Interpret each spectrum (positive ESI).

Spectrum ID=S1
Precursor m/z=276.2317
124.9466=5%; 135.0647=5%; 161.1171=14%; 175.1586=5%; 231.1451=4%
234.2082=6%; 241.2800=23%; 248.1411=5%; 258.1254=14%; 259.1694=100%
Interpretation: Tentative composition C18H30NO+. Another ion of the same compound would help confirm this. Much of the strong signal is not assigned to this ion. Retention 6.8 min.

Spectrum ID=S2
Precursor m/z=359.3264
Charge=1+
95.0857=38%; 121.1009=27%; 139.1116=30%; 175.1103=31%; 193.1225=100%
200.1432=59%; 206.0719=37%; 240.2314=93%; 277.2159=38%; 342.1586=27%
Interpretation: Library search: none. No confident formula. Fragments with one fitting formula: 121.1009 C9H13+, 95.0857 C7H11+. Retention 7.8 min.

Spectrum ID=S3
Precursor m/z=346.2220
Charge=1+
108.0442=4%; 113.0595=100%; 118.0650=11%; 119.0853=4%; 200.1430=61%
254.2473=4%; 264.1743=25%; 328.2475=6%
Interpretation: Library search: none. Candidate ion formulas, none certain: C17H32NO6+, score 0.34. Fragments with one fitting formula: 118.0650 C8H8N+. Retention 7.2 min.

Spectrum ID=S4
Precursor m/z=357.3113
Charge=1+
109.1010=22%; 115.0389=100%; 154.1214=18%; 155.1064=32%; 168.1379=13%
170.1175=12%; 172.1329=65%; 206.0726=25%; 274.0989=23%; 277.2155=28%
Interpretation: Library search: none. No confident formula. Fragments with one fitting formula: 115.0389 C5H7O3+, 109.1010 C8H13+. Retention 7.9 min.

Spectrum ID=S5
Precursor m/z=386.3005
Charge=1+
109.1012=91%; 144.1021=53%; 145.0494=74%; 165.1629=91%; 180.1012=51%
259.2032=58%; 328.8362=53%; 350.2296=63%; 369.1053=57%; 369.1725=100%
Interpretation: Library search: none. No confident formula. Fragments with one fitting formula: 165.1629 C12H21+, 144.1021 C7H14NO2+, 109.1012 C8H13+. Retention 7.0 min.

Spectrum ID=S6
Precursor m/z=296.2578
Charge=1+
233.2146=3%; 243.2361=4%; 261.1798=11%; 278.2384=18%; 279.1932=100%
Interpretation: Tentative composition C18H34NO2+. Another ion of the same compound would help confirm this. Much of the strong signal is not assigned to this ion. Retention 7.7 min.

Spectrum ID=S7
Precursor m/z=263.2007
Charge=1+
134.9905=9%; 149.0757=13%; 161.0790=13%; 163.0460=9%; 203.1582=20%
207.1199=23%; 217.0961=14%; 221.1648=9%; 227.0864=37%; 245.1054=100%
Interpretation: The ion is C17H27O2+. A better scan would help confirm this. Much of the strong signal is not assigned to this ion. Retention 7.8 min.

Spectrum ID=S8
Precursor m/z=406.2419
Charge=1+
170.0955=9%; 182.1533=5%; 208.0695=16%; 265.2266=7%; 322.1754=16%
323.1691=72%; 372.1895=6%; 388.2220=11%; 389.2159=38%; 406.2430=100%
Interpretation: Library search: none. No confident formula. Precursor loses NH3 to 389.2159. Fragments with one fitting formula: 170.0955 C12H12N+. Retention 7.6 min.

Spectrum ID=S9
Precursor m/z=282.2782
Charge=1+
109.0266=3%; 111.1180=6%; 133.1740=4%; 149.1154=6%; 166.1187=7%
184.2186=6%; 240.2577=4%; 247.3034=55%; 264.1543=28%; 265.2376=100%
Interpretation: Tentative composition C18H36NO+. Retention 7.2 min.

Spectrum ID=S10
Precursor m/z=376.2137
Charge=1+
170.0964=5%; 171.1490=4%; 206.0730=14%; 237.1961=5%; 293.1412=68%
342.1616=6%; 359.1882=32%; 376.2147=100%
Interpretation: Ion C21H31ClN3O+, likely [M+H]+ of C21H30ClN3O; structure open. (p = 0.78). Retention 6.8 min.

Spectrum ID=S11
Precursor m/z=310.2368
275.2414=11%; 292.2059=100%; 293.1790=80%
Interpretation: The ion is C18H32NO3+. Another ion of the same compound would help confirm this. Retention 7.0 min.

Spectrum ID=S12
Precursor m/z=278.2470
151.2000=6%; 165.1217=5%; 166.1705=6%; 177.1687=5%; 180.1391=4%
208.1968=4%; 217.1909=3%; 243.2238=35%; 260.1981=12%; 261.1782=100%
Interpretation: The ion is C18H32NO+. A better scan would help confirm this. Much of the strong signal is not assigned to this ion. Retention 6.9 min.

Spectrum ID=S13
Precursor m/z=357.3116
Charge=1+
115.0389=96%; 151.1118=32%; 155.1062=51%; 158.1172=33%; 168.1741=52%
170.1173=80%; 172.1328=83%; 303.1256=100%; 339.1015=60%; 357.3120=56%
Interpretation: Tentative composition C20H41N2O3+. (p = 0.72). Retention 6.8 min.

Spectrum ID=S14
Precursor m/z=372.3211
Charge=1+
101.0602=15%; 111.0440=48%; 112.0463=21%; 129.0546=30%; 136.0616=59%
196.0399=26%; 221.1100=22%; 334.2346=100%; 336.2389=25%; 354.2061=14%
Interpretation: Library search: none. No confident formula. Fragments with one fitting formula: 129.0546 C6H9O3+, 101.0602 C5H9O2+. Retention 7.1 min.

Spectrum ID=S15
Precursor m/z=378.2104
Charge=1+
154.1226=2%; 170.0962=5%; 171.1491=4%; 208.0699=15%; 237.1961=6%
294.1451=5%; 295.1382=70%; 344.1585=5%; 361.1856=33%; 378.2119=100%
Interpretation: Tentative composition C21H31ClN3O+. The selected precursor is its M+2 isotope peak. Retention 6.8 min.

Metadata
Organism: Mus musculus
Instrument: LTQ Orbitrap Velos
Preparation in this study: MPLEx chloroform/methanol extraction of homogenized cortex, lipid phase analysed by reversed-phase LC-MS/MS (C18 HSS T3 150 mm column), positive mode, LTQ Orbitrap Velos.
Treatment: West Nile virus E218A mutant
Time: 2 days
Strain: C57BL/6J
Method: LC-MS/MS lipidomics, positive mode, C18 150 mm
Material: brain cortex
Extract: MPLEx chloroform/methanol, lipid phase
Data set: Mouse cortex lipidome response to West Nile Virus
